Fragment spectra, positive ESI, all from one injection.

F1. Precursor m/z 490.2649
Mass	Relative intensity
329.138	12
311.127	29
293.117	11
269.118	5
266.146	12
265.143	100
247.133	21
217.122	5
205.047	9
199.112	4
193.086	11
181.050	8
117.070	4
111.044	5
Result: Likely formula C23H36O10 ([M+NH4]+, ion C23H40NO10+). A better scan would help confirm this. RT 171 s.

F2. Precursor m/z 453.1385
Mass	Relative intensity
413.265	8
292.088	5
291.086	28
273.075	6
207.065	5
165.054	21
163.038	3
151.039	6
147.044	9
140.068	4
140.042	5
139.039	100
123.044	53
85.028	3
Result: Mass differences fit C6H10O5 to 291.086. [M+H]+ of C21H24O11; a weak lead is Catechin 7-O-glucopyranoside, OCC1OC(Oc2cc(O)c3c(c2)OC(c2ccc(O)c(O)c2)C(O)C3)C(O)C(O)C1O or something close to it. Class: Flavonoids. RT 109 s.
Ranked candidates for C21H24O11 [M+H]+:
- Catechin 7-O-glucopyranoside, OCC1OC(Oc2cc(O)c3c(c2)OC(c2ccc(O)c(O)c2)C(O)C3)C(O)C(O)C1O, p=0.50
- Catechin-5-O-glucoside, OCC1OC(Oc2cc(O)cc3c2CC(O)C(c2ccc(O)c(O)c2)O3)C(O)C(O)C1O, p=0.17
- Catechin 4'-O-glucopyranoside, OCC1OC(Oc2ccc(C3Oc4cc(O)cc(O)c4CC3O)cc2O)C(O)C(O)C1O, p=0.07
- Catechin 3'-glucoside, OCC1OC(Oc2cc(C3Oc4cc(O)cc(O)c4CC3O)ccc2O)C(O)C(O)C1O, p=0.05
- not listed, p=0.21

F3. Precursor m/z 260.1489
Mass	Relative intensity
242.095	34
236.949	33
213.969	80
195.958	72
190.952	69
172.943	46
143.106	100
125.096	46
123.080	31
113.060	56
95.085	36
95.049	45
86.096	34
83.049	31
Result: Ion formula probably C12H22NO5+. RT 61 s.

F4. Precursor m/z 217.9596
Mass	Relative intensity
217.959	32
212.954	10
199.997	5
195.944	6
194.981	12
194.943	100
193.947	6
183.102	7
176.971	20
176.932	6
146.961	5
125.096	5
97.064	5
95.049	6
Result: Reads as inorganic or metal-containing ion. RT 59 s.

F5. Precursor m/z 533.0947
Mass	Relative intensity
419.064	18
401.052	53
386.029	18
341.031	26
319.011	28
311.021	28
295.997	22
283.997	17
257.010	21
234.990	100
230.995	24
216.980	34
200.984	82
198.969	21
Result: Mass differences fit C5H8O4 to 401.052. RT 122 s.

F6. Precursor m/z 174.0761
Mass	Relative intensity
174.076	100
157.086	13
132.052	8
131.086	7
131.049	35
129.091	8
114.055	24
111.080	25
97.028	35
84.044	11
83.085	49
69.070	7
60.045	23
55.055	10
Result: Mass differences fit C2H4O2 to 114.055. Ion formula probably C7H12NO4+. RT 173 s.

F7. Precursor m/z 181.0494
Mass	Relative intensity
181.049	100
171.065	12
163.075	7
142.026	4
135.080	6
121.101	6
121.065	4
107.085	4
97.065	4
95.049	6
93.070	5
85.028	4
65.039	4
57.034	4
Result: Mass differences fit C3H2O3 to 95.049. Ion formula C9H9O4+; adduct and structure open. RT 165 s.

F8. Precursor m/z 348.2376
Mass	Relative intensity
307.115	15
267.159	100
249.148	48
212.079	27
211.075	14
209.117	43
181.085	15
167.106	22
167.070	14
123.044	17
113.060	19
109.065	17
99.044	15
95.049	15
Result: Likely formula C17H30O6 ([M+NH4]+, ion C17H34NO6+). RT 156 s.

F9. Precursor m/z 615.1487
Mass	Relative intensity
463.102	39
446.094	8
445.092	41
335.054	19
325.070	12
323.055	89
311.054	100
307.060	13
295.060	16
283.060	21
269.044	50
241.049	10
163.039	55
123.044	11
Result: Ion formula probably C33H27O12+. RT 131 s.

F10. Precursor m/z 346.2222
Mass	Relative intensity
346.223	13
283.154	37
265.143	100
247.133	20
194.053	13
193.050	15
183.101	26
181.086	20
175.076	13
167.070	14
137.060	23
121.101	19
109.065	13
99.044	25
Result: Ion formula probably C17H32NO6+. RT 189 s.

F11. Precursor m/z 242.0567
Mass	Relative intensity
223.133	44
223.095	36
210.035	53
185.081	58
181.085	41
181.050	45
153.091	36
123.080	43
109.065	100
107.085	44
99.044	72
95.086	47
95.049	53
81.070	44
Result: Fragments with one fitting formula: 153.091 C9H13O2+, 123.080 C8H11O+, 109.065 C7H9O+, 107.085 C8H11+, 99.044 C5H7O2+, 95.086 C7H11+, 95.049 C6H7O+, 81.070 C6H9+. RT 108 s.

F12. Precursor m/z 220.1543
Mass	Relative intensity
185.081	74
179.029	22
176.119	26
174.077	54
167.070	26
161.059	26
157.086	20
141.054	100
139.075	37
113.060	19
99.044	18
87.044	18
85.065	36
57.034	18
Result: Ion formula probably C10H22NO4+. RT 32 s.

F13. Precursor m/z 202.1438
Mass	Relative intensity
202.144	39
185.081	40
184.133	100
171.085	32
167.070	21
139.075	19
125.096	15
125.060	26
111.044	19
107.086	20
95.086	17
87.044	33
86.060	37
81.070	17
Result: Mass differences fit H2O to 184.133. Likely formula C10H19NO3 ([M+H]+, ion C10H20NO3+). RT 50 s.

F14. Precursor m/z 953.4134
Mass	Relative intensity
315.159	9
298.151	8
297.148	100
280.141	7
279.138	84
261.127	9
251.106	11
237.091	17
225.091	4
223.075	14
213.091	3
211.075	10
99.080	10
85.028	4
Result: Ion formula probably C50H65O18+. RT 225 s.
Ranked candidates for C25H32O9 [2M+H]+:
- OCC1OC(OC2CCc3ccc(O)c(c3)-c3cc(ccc3O)CCC(O)C2)C(O)C(O)C1O, p=0.24
- not listed, p=0.76

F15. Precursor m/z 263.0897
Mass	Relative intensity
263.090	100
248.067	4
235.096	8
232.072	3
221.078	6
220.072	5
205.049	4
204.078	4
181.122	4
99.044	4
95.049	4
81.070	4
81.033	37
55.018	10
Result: Mass differences fit CO to 235.096, C2H2O to 221.078. Fragments with one fitting formula: 99.044 C5H7O2+, 95.049 C6H7O+, 81.070 C6H9+, 81.033 C5H5O+, 55.018 C3H3O+. RT 126 s.

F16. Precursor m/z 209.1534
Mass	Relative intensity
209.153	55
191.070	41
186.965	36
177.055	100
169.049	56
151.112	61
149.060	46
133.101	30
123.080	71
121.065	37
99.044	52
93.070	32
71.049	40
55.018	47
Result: Likely formula C13H20O2 ([M+H]+, ion C13H21O2+). RT 98 s.

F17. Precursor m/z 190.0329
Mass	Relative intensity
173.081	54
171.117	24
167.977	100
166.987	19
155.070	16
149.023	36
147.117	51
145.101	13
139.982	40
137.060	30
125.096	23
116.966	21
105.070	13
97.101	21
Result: Unknown. RT 65 s.

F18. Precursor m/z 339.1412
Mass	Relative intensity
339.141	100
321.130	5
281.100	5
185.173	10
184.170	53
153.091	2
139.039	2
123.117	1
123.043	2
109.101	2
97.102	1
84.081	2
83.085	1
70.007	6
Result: Ion formula probably C15H24NaO7+. Another ion of the same compound would help confirm this. RT 77 s.

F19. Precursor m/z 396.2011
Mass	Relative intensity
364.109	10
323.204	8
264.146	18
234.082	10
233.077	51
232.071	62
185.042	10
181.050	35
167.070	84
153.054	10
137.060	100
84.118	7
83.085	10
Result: Ion formula probably C20H30NO7+. RT 120 s.

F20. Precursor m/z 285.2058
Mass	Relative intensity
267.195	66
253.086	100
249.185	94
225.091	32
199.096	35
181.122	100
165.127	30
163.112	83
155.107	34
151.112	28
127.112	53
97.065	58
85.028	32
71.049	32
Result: Mass differences fit H2O to 267.195, 2 H2O to 249.185. Ion formula C16H29O4+; adduct and structure open. RT 222 s.

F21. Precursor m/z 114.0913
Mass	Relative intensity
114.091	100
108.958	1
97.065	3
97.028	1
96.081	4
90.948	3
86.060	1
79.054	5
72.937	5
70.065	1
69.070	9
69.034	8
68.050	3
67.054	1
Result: Mass differences fit H2O to 96.081, H2O + NH3 to 79.054, CH3NO to 69.070, C2H7N to 69.034. Tentatively Caprolactam, OC1=NCCCCC1 (C6H11NO, [M+H]+). RT 176 s.
Ranked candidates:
- Caprolactam, OC1=NCCCCC1 as [M+H]+, p=0.60
- Aminocaproic acid, NCCCCCC(=O)O as [M+H-H2O]+, p=0.08
- not listed, p=0.32

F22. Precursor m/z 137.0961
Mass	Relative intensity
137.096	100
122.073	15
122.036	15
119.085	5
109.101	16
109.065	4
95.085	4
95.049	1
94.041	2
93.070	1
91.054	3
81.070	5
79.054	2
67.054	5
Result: Mass differences fit H2O to 119.085, CO to 109.101, C2H4 to 109.065, C2H2O to 95.085. Likely formula C9H12O ([M+H]+, ion C9H13O+). RT 205 s.
Ranked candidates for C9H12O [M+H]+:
- 2,4,4-trimethylcyclohexa-2,5-dien-1-one, CC1=CC(C)(C)C=CC1=O, p=0.08
- 2,3,6-Trimethylphenol, Cc1ccc(C)c(O)c1C, p=0.08
- 2,3,5-trimethylphenol, Cc1cc(C)c(C)c(O)c1, p=0.08
- 2,3,4-trimethylcyclohexa-2,5-dien-1-one, CC1=C(C)C(C)C=CC1=O, p=0.06
- 3,4,5-trimethylphenol, Cc1cc(O)cc(C)c1C, p=0.06
- not listed, p=0.64

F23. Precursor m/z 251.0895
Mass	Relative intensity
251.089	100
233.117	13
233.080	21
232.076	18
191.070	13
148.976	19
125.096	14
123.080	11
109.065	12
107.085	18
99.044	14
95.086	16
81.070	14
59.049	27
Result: Ion formula C16H12NO2+; adduct and structure open. What was isolated is the M+1 isotope of that ion. RT 59 s.

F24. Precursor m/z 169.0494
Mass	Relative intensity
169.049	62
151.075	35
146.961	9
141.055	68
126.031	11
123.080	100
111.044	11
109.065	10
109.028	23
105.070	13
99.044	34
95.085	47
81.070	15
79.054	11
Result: Mass differences fit CO to 141.055, C2H4O2 to 109.028. Likely formula C8H8O4 ([M+H]+, ion C8H9O4+). RT 148 s.

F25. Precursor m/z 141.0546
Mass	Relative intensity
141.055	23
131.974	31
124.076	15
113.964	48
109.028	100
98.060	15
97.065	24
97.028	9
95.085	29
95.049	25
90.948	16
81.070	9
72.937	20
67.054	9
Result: Mass differences fit CH4O to 109.028, CO2 to 97.065, CH2O2 to 95.049. Likely formula C7H8O3 ([M+H]+, ion C7H9O3+). RT 27 s.

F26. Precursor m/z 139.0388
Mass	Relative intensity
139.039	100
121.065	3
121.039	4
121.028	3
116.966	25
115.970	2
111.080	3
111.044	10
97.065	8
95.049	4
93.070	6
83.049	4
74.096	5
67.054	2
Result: Mass differences fit H2O to 121.028, CO to 111.044, CO2 to 95.049. Ion formula C7H7O3+; adduct and structure open. RT 153 s.

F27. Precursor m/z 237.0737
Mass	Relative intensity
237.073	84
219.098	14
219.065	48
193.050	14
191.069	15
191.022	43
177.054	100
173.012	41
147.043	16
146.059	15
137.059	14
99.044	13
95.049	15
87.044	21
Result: Ion formula probably C10H14NaO5+. Another ion of the same compound would help confirm this. RT 29 s.

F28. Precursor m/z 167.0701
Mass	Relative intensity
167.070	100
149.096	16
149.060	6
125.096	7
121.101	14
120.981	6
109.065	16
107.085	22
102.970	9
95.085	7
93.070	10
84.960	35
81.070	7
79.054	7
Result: Mass differences fit H2O to 149.060, C2H2O3 to 93.070, C3H2O3 to 81.070. Ion formula C9H11O3+; adduct and structure open. Possibly formed in the source. RT 234 s.

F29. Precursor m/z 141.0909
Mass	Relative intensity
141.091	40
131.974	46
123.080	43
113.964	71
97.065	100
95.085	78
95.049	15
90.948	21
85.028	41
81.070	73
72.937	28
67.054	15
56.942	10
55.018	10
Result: Mass differences fit H2O to 123.080, CH2O2 to 95.085, C4H8 to 85.028, C2H4O2 to 81.070. Likely formula C8H12O2 ([M+H]+, ion C8H13O2+). RT 75 s.

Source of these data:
Source given for the study: built environment
Acquired on: Q Exactive
Method: C18 positive ESI Q Exactive Plus
Extract: 50% ethanol
Dataset: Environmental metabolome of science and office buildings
